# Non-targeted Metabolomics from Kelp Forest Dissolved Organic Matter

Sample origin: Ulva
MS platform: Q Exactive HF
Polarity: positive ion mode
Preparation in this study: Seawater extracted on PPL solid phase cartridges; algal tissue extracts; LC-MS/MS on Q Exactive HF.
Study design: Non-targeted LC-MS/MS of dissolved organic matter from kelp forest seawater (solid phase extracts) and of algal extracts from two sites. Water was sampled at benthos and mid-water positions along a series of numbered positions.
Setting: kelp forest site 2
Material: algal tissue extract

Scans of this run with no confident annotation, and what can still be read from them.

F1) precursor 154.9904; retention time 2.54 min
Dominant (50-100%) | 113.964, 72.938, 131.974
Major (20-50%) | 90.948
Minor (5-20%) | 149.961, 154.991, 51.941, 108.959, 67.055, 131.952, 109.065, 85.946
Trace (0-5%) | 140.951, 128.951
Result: Likely inorganic or metal-containing ion.

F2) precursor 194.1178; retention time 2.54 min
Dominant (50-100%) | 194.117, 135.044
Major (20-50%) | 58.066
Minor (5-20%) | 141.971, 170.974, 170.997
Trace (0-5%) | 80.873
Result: [M]+ of C11H16NO2; best candidate, uncertain: (4-carboxyphenyl)methyl-trimethylazanium, C[N+](C)(C)Cc1ccc(C(=O)O)cc1.
Peak assignments: 194.117 precursor; 135.044 C8H7O2+ (loss of C3H9N); 58.066 C3H8N+
Ranked candidates for C11H16NO2 [M]+: (4-carboxyphenyl)methyl-trimethylazanium, C[N+](C)(C)Cc1ccc(C(=O)O)cc1 56%; (3-carboxyphenyl)methyl-trimethylazanium, C[N+](C)(C)Cc1cccc(C(=O)O)c1 6%; something else 38%

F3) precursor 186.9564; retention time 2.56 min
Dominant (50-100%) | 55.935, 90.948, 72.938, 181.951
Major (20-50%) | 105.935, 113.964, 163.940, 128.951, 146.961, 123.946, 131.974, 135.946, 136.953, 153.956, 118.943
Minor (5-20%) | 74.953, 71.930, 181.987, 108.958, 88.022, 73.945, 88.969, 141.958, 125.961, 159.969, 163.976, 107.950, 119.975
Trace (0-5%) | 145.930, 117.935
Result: Likely inorganic or metal-containing ion.

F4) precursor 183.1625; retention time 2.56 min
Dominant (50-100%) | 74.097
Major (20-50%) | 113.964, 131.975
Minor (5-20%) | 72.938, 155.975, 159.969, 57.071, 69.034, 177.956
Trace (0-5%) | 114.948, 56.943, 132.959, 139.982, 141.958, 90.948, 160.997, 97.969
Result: Small ions: 74.097 C4H12N+. No formula scored well. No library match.

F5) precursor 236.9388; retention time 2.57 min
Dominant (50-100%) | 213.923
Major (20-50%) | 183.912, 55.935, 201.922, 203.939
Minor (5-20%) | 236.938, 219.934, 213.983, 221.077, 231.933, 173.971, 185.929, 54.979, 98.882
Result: Likely inorganic or metal-containing ion.

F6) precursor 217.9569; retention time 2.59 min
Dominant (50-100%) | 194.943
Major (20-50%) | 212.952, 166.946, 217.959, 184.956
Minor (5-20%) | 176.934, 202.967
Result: Likely inorganic or metal-containing ion.

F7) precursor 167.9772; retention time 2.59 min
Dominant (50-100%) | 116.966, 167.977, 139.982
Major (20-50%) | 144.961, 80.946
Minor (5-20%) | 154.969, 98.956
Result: Likely inorganic or metal-containing ion.

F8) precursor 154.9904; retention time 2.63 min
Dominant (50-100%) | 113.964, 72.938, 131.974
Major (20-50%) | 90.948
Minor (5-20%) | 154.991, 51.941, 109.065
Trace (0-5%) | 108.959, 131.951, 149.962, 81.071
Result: Likely inorganic or metal-containing ion.

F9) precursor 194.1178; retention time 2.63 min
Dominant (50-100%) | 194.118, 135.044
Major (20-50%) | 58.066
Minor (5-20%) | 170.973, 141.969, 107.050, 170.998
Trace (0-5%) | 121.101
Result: [M]+ of C11H16NO2; best candidate, uncertain: (4-carboxyphenyl)methyl-trimethylazanium, C[N+](C)(C)Cc1ccc(C(=O)O)cc1.
Peak assignments: 194.118 precursor; 135.044 C8H7O2+ (loss of C3H9N); 121.101 C9H13+ (loss of C2H3NO2); 107.050 C7H7O+ (loss of C4H9NO); 58.066 C3H8N+
Ranked candidates for C11H16NO2 [M]+: (4-carboxyphenyl)methyl-trimethylazanium, C[N+](C)(C)Cc1ccc(C(=O)O)cc1 57%; (3-carboxyphenyl)methyl-trimethylazanium, C[N+](C)(C)Cc1cccc(C(=O)O)c1 6%; something else 37%

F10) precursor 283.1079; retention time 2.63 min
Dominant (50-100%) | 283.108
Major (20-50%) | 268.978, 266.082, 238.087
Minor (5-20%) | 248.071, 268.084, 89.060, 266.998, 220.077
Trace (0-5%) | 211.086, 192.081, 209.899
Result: Ion formula probably C16H15N2O3+.
Peak assignments: 283.108 precursor; 268.084 C15H12N2O3+•; 266.082 C16H12NO3+ (loss of NH3); 248.071 C16H10NO2+ (loss of H2O + NH3); 238.087 C15H12NO2+ (loss of CH3NO); 220.077 C15H10NO+ (loss of CH5NO2); 192.081 C14H10N+ (loss of C2H5NO3)

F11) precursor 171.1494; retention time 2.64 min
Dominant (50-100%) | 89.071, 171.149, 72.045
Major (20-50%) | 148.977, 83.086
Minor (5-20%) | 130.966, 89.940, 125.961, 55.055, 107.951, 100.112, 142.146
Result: Likely formula C9H18N2O ([M+H]+, ion C9H19N2O+).
Peak assignments: 171.149 precursor; 100.112 C6H14N+ (loss of C3H5NO); 89.071 C3H9N2O+ (loss of C6H10); 83.086 C6H11+ (loss of C3H8N2O); 72.045 C3H6NO+ (loss of C6H13N); 55.055 C4H7+
Ranked candidates for C9H18N2O [M+H]+: 3-Cyclohexyl-1,1-dimethylurea, CN(C)C(=O)NC1CCCCC1 38%; something else 62%

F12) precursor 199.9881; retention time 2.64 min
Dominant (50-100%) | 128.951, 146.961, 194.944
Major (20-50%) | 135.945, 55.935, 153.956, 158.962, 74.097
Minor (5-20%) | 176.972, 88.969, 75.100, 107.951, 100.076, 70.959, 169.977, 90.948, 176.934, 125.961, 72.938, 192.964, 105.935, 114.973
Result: Likely inorganic or metal-containing ion.

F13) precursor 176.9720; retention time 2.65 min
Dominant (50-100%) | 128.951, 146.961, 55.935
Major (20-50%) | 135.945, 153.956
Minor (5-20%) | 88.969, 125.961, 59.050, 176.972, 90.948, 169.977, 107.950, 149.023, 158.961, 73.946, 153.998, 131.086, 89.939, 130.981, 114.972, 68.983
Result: Likely inorganic or metal-containing ion.

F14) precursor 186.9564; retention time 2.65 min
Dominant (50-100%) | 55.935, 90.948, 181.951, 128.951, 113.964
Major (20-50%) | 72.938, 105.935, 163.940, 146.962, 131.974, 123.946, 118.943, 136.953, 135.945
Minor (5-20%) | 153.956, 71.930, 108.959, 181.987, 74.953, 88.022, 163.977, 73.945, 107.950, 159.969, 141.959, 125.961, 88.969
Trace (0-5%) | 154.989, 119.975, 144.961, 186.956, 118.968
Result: Likely inorganic or metal-containing ion.

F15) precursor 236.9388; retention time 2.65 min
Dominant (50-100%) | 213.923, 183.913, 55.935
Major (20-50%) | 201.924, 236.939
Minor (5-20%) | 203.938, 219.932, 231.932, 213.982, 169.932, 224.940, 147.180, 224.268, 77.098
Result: Likely inorganic or metal-containing ion.

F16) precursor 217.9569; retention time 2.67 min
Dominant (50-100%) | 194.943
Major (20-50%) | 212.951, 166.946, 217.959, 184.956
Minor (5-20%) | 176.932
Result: Likely inorganic or metal-containing ion.
